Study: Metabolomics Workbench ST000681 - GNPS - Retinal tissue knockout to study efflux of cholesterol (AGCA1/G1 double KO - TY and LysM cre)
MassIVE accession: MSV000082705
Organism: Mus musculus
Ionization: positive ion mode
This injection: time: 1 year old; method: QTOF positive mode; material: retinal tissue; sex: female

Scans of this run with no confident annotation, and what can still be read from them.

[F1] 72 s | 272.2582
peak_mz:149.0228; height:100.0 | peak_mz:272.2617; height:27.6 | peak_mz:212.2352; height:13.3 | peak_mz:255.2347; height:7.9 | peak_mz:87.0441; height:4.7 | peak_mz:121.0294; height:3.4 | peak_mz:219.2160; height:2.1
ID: Tentative composition C16H34NO2+. This scan alone may not settle the call. Some main peaks are unassigned, so the spectrum may be mixed.

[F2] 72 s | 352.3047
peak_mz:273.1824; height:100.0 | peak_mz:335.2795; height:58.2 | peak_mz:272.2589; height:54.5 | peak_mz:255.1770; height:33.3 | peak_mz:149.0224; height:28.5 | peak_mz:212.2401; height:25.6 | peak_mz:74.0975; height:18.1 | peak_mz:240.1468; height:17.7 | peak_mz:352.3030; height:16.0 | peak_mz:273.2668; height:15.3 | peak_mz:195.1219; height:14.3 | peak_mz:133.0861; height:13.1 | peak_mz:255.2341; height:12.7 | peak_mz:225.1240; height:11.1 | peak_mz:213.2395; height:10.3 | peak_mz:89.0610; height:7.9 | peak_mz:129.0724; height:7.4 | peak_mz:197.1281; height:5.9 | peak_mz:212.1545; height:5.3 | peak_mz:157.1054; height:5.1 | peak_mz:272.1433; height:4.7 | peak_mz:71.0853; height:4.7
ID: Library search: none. No formula scored well. Neutral losses: NH3 to 335.2795. Fragments with one fitting formula: 89.0610 C4H9O2+, 74.0975 C4H12N+.

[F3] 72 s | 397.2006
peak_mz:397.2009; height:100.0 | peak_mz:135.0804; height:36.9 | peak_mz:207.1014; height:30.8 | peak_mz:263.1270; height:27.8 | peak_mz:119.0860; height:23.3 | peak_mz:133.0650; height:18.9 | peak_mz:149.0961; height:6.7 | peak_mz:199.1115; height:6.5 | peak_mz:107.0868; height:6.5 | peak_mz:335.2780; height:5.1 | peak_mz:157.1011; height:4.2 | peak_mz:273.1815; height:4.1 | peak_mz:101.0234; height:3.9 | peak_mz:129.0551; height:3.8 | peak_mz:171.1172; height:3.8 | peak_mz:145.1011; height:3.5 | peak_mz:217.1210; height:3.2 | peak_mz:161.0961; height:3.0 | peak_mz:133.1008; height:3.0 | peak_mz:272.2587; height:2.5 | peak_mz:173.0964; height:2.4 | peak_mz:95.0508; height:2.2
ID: Tentative composition C24H29O5+.
Chance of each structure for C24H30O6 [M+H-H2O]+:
  10% Dimethyldibenzylidene sorbitol, Cc1ccc(C2OC3COC(c4ccc(C)c(C)c4)OC3C(C(O)CO)O2)cc1C
  3% Cc1cc(C)cc(C2OC3COC(c4cc(C)cc(C)c4)OC3C(C(O)CO)O2)c1
  87% other
Annotated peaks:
  101.0234 = C4H5O3+
  107.0868 = C8H11+
  119.0860 = C9H11+
  129.0551 = C6H9O3+
  133.0650 = C9H9O+
  133.1008 = C10H13+
  135.0804 = C9H11O+
  145.1011 = C11H13+
  149.0961 = C10H13O+
  157.1011 = C12H13+
  161.0961 = C11H13O+
  171.1172 = C13H15+
  173.0964 = C12H13O+
  199.1115 = C14H15O+ (loss of C10H14O4)
  207.1014 = C12H15O3+ (loss of C12H14O2)
  263.1270 = C15H19O4+ (loss of C9H10O)
  397.2009 = C24H29O5+ precursor

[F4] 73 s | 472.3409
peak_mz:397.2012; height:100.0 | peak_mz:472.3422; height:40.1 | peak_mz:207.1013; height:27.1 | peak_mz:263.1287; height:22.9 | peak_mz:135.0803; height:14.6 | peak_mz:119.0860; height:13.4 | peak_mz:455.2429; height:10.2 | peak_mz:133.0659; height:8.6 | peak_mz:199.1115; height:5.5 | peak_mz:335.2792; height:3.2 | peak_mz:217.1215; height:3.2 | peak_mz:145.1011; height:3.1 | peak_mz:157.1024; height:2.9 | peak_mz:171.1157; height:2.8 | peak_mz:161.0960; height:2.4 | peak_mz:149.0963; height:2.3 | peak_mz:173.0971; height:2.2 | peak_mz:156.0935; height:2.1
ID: Composition C22H51NO7P+; not identified further. May be an in-source fragment. Some main peaks are unassigned, so the spectrum may be mixed.

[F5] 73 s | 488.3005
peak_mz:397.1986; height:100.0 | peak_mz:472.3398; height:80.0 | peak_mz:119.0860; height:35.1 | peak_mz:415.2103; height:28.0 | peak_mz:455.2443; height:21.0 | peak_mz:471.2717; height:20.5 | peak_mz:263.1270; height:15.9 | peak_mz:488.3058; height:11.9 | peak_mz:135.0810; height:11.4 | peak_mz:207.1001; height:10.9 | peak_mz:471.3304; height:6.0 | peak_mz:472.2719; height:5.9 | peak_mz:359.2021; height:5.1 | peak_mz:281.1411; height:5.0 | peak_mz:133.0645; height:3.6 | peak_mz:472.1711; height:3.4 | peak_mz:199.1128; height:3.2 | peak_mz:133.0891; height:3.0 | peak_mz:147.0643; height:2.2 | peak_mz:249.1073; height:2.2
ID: Tentative composition C28H42NO6+. Some main peaks are unassigned, so the spectrum may be mixed.

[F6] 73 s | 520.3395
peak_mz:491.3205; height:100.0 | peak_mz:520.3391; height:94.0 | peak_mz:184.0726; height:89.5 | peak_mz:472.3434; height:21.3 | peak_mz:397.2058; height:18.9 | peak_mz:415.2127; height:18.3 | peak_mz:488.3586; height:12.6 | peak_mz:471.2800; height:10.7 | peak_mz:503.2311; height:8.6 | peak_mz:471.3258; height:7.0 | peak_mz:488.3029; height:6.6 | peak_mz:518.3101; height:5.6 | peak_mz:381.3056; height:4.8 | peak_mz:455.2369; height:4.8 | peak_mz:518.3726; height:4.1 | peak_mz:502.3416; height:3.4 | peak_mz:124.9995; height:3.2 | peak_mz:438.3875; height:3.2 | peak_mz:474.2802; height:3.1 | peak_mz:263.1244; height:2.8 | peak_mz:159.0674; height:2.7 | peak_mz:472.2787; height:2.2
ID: Composition C26H51NO7P+; not identified further.

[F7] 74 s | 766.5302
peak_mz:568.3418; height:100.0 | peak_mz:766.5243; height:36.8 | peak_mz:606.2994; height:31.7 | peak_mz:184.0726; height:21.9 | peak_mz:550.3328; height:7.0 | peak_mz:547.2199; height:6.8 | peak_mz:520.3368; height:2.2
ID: Tentative composition C39H76NO13+. This scan alone may not settle the call.

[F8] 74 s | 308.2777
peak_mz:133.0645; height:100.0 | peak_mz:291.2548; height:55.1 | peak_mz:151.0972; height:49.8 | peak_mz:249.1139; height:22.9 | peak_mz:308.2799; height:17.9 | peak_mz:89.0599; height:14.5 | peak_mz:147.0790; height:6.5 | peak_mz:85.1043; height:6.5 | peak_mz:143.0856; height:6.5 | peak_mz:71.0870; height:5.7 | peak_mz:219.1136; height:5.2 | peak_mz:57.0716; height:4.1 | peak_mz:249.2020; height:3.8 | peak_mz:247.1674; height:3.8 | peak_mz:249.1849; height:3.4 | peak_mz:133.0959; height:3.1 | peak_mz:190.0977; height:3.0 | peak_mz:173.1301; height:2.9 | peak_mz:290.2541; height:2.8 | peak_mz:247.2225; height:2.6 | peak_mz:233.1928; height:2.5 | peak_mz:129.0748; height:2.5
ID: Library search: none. No formula scored well. Fragments with one fitting formula: 89.0599 C4H9O2+.

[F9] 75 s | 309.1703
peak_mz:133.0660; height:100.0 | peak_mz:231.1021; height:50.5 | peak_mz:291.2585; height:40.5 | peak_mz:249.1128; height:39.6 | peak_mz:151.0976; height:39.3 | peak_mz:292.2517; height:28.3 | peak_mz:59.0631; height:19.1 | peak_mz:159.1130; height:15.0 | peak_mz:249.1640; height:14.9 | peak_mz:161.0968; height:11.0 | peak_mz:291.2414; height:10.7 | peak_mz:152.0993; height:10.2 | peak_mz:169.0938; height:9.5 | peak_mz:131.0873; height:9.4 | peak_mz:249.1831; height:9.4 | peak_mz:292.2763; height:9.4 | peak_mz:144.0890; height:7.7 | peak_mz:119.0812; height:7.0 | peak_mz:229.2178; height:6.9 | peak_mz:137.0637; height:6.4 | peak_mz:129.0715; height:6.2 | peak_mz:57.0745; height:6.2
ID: Tentative composition C17H25O5+. The call may need more than this one scan.
Annotated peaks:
  133.0660 = C9H9O+ (loss of C8H16O4)
  151.0976 = C6H15O4+ (loss of C11H10O)
  161.0968 = C11H13O+ (loss of C6H12O4)
  231.1021 = C14H15O3+ (loss of C3H10O2)
  249.1128 = C14H17O4+ (loss of C3H8O)

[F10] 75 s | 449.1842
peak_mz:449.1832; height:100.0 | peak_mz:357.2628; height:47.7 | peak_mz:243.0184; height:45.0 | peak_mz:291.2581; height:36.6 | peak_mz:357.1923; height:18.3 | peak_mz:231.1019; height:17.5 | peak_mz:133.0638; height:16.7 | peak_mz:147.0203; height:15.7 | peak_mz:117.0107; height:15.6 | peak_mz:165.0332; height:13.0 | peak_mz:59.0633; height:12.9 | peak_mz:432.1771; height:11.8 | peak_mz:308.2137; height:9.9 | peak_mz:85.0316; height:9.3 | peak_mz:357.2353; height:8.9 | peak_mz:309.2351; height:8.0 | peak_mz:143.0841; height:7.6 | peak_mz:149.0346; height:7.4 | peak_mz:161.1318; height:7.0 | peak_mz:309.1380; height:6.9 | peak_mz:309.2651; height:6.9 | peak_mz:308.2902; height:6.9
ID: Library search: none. No formula scored well.

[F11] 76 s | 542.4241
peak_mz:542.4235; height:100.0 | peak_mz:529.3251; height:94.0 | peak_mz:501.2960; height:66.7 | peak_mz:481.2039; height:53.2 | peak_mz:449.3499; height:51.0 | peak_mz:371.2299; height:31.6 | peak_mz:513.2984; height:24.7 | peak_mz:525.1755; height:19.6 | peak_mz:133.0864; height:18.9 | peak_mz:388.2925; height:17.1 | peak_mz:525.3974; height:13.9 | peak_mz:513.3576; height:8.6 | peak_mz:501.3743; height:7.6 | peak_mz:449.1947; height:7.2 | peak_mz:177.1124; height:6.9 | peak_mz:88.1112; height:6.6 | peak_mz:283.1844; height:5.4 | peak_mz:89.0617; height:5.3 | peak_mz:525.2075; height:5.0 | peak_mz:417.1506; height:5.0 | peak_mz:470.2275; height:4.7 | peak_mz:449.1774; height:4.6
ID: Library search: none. No formula scored well. Neutral losses: NH3 to 525.3974. Fragments with one fitting formula: 88.1112 C5H14N+.

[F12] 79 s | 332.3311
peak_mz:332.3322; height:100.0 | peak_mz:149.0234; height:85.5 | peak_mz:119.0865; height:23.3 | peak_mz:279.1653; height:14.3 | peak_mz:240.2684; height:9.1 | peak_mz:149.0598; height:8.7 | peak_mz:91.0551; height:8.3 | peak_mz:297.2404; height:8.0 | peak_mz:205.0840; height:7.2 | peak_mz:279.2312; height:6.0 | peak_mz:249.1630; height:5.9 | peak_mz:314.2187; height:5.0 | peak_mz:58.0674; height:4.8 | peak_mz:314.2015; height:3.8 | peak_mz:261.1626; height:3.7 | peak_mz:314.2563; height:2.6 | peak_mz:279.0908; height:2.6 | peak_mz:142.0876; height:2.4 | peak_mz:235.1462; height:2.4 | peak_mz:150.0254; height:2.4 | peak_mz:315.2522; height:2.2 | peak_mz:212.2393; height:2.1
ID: Composition C23H42N+; not identified further. This scan alone may not settle the call.

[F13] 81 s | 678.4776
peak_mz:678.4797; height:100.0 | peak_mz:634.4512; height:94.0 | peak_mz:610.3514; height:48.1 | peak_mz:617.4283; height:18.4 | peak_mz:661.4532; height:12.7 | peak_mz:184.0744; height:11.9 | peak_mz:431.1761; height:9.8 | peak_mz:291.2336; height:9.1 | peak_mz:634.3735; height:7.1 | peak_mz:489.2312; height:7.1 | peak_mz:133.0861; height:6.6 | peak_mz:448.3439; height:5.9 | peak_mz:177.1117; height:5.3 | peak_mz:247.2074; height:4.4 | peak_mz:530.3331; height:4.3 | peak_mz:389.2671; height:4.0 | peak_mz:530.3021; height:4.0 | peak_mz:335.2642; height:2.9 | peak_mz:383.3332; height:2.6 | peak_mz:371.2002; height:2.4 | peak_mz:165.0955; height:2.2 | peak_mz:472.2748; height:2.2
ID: Tentative composition C35H68NO11+.
Annotated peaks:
  133.0861 = C6H13O3+
  177.1117 = C8H17O4+
  184.0744 = C9H12O4+•
  247.2074 = C17H27O+
  291.2336 = C19H31O2+
  617.4283 = C33H61O10+ (loss of C2H7NO)
  634.4512 = C33H64NO10+ (loss of C2H4O)
  661.4532 = C35H65O11+ (loss of NH3)
  678.4797 = C35H68NO11+ precursor

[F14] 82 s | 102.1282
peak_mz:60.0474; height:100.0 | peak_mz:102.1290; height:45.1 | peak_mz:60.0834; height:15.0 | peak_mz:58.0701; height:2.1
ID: Tentative composition C6H16N+. Some main peaks are unassigned, so the spectrum may be mixed.

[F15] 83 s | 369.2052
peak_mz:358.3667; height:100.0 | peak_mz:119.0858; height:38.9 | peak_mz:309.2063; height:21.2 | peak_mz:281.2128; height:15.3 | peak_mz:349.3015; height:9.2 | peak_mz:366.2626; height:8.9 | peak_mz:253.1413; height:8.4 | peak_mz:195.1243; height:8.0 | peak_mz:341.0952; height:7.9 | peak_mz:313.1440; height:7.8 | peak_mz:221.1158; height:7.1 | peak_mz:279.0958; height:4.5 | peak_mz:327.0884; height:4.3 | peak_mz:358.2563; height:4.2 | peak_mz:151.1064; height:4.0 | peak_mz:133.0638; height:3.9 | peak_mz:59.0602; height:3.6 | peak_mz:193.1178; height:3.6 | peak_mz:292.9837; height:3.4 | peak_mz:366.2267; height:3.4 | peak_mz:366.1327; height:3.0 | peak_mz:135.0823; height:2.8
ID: Tentative composition C23H29O4+. This scan alone may not settle the call. Some main peaks are unassigned, so the spectrum may be mixed.
